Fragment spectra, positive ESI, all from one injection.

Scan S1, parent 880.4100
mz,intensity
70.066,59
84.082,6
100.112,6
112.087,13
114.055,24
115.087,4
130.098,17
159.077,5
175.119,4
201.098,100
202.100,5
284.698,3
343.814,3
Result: Fragments with one fitting formula: 159.077 C6H11N2O3+, 130.098 C5H12N3O+, 114.055 C5H8NO2+, 112.087 C5H10N3+, 100.112 C6H14N+, 84.082 C5H10N+, 70.066 C4H8N+. Possible markers: 70.066 (proline immonium). Eluted at 729 s.

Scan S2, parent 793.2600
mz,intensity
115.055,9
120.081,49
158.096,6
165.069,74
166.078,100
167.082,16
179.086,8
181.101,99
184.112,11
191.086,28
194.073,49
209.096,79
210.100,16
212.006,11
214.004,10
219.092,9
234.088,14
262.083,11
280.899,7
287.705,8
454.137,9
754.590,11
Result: Fragments with one fitting formula: 120.081 C8H10N+, 115.055 C9H7+. Possible markers: 120.081 (phenylalanine immonium). Eluted at 730 s.

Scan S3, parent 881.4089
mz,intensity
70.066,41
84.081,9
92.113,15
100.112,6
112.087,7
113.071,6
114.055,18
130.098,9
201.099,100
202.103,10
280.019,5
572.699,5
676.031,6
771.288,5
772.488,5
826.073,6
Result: Fragments with one fitting formula: 130.098 C5H12N3O+, 114.055 C5H8NO2+, 113.071 C5H9N2O+, 112.087 C5H10N3+, 100.112 C6H14N+, 84.081 C5H10N+, 70.066 C4H8N+. Possible markers: 70.066 (proline immonium). Eluted at 731 s.

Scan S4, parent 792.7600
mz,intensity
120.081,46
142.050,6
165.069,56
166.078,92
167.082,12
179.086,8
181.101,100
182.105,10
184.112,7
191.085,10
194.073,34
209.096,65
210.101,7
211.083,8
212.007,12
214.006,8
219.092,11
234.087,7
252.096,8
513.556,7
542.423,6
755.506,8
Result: Fragments with one fitting formula: 142.050 C6H8NO3+, 120.081 C8H10N+. Possible markers: 120.081 (phenylalanine immonium). Eluted at 731 s.

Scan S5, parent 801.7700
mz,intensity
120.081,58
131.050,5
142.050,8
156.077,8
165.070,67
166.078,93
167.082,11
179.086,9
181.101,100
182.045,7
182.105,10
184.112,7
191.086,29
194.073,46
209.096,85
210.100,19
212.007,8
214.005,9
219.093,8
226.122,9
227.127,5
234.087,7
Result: Fragments with one fitting formula: 156.077 C6H10N3O2+, 142.050 C6H8NO3+, 120.081 C8H10N+. Possible markers: 120.081 (phenylalanine immonium). Eluted at 735 s.

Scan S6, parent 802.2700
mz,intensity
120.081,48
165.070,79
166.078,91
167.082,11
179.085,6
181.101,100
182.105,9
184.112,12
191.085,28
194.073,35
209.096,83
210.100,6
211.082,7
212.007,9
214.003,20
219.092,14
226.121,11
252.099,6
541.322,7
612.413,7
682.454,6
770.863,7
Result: Fragments with one fitting formula: 120.081 C8H10N+. Possible markers: 120.081 (phenylalanine immonium). Eluted at 736 s.

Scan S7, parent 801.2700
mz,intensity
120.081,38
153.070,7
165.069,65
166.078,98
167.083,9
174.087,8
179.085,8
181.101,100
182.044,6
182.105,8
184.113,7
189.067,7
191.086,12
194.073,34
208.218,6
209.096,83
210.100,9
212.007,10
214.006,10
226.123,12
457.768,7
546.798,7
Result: Fragments with one fitting formula: 174.087 C6H12N3O3+, 120.081 C8H10N+. Possible markers: 120.081 (phenylalanine immonium). Eluted at 736 s.

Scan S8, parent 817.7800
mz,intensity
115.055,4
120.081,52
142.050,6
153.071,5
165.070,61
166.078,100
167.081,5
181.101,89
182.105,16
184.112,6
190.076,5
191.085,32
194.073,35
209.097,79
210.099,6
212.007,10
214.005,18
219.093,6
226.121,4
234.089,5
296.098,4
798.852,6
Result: Fragments with one fitting formula: 142.050 C6H8NO3+, 120.081 C8H10N+. Possible markers: 120.081 (phenylalanine immonium). Eluted at 737 s.

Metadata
Sample origin: Theonella swinhoei
Acquired on: Q Exactive
Study design: Extracts of Theonella swinhoei (white chemotype) sponges from Israel and Japan were analysed by LC-MS to study production of theonellamide peptides. Runs cover whole sponge, separated cell fractions and different extraction or acquisition settings.
Preparation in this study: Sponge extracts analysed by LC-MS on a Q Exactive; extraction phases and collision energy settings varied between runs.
Title: Theonella swinhoei (white chemotype)
